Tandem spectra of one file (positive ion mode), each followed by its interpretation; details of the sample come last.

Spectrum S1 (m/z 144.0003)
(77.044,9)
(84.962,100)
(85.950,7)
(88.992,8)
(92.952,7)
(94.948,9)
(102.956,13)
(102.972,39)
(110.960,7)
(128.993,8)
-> Likely inorganic or metal-containing ion. This scan alone may not settle the call. It comes off at 9.2 min.

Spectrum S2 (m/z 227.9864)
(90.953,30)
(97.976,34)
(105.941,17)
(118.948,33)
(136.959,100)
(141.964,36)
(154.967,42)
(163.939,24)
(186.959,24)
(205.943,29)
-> Likely inorganic or metal-containing ion. This scan alone may not settle the call. It comes off at 10.3 min.

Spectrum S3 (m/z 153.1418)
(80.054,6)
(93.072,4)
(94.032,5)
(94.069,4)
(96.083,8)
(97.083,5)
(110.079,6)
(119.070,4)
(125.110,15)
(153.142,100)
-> Neutral losses: C2H4 to 125.110, C3H9N to 94.069. It comes off at 8.2 min.

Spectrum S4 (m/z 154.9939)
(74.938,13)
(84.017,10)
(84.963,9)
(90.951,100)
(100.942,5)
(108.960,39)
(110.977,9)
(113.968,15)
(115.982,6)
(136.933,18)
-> Likely inorganic or metal-containing ion. It comes off at 9.4 min.

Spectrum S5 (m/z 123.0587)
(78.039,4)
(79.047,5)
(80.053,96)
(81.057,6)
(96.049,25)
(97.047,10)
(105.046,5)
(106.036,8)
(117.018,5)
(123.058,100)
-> Neutral losses: HCN to 96.049, HNCO to 80.053. It comes off at 10.5 min.

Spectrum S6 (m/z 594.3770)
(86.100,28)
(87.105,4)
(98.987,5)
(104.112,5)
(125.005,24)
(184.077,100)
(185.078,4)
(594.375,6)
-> Probably PC 21:1;O, C29H57NO9P, as [M]+. It comes off at 8.8 min.

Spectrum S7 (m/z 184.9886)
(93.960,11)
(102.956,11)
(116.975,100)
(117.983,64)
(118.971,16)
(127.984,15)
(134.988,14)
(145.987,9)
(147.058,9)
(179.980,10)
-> Likely inorganic or metal-containing ion. This scan alone may not settle the call. It comes off at 8.9 min.

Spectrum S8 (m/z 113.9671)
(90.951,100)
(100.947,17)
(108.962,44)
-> Likely inorganic or metal-containing ion. This scan alone may not settle the call. It comes off at 9.3 min.

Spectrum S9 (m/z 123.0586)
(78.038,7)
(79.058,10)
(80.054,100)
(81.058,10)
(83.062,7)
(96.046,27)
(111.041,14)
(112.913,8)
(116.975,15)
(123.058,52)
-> Neutral losses: HNCO to 80.054. It comes off at 9.0 min.

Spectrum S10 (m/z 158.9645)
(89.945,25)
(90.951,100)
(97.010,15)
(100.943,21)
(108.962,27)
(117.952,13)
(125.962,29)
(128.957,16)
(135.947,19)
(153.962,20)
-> Likely inorganic or metal-containing ion. It comes off at 9.7 min.

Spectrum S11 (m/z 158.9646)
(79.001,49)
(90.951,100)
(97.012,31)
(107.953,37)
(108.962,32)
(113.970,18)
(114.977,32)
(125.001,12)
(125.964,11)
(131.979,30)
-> Likely inorganic or metal-containing ion. It comes off at 10.2 min.

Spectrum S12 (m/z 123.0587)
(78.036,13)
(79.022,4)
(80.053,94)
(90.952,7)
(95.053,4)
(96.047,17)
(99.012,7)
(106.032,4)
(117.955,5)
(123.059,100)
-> Neutral losses: HCN to 96.047, HNCO to 80.053, CH3NO to 78.036. It comes off at 9.5 min.

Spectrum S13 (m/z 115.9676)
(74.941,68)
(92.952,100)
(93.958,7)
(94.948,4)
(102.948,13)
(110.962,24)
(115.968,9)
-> Likely inorganic or metal-containing ion. It comes off at 8.9 min.

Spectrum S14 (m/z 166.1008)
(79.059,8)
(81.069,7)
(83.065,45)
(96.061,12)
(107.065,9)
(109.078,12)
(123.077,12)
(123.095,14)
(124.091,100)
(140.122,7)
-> Neutral losses: C2H2O to 124.091, HNCO to 123.095. It comes off at 8.4 min.

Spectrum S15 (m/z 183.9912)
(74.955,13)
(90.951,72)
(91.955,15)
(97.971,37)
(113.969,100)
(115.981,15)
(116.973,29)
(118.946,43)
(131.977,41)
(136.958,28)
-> Likely inorganic or metal-containing ion. It comes off at 9.4 min.

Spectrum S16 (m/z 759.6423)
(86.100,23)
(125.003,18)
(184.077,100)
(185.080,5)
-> A weak lead: SM 38:1;O2, C43H87N2O6P, [M+H]+. This scan alone may not settle the call. It comes off at 8.7 min.

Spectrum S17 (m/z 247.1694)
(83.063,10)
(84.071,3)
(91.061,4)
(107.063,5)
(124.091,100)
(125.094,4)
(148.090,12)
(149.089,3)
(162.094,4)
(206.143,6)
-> Ion formula probably C12H19N6+. This scan alone may not settle the call. Much of the strong signal is not assigned to this ion. It comes off at 8.8 min.

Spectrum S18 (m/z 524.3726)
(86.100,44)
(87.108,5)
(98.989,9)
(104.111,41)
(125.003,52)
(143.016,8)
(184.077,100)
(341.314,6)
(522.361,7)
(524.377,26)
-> Ion formula C26H55NO7P+; adduct and structure open. Likely class: Glycerophospholipids. This scan alone may not settle the call. It comes off at 8.8 min.

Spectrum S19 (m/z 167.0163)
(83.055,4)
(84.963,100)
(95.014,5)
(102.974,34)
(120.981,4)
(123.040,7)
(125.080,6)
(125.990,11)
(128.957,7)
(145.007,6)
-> Likely inorganic or metal-containing ion. It comes off at 10.2 min.

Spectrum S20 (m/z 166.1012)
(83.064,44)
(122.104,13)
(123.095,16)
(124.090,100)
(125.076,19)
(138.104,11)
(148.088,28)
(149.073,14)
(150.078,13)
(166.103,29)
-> Neutral losses: C2H2O to 124.090, HNCO to 123.095. It comes off at 7.8 min.

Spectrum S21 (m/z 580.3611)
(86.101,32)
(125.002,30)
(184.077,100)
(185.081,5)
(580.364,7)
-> C28H55NO9P+; most likely C28H54NO9P as [M+H]+. No structure assigned. It comes off at 8.7 min.

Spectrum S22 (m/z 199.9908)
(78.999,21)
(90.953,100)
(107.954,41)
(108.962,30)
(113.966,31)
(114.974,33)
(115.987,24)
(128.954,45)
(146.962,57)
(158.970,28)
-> Likely inorganic or metal-containing ion. This scan alone may not settle the call. It comes off at 10.0 min.

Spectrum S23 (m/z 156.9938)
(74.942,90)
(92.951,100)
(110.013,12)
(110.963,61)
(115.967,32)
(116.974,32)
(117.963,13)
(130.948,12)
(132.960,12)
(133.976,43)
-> Likely inorganic or metal-containing ion. It comes off at 8.9 min.

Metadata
Organism: Mus musculus
Acquired on: maXis
Health: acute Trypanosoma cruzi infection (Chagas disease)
Material: heart tissue
Title: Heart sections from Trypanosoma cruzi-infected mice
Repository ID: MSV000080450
